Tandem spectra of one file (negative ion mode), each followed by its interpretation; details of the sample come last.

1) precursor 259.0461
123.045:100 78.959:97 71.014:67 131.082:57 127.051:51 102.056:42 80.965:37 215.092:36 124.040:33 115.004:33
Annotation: Tentative composition C10H11O8-. Some main peaks are unassigned, so the spectrum may be mixed. The spectrum may be mixed. Observed at 16.0 min. Collision energy 77.

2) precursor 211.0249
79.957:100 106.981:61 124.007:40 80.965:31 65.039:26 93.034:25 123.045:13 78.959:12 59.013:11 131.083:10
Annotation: Tentative composition C9H7O6-. Some main peaks are unassigned, so the spectrum may be mixed. The spectrum may be mixed. Observed at 16.0 min. Collision energy 77.

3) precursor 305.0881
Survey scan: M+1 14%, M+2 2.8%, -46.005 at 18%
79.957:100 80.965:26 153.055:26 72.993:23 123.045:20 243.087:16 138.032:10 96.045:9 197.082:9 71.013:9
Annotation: Small ions: 153.055 C8H9O3-, 123.045 C7H7O2-, 96.045 C5H6NO-, 72.993 C2HO3-, 71.013 C3H3O2-. Formula candidates: C13H21O4S2-, score 0.49. Observed at 16.0 min. Collision energy 77.

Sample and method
Study organism: Mus musculus
MS platform: Thermo Q Exactive Orbitrap
Sample metadata: chromatography: HILIC; Merck SeQuant ZIC-pHILIC (150 x 2.1mm,5um); material: Feces
Dataset: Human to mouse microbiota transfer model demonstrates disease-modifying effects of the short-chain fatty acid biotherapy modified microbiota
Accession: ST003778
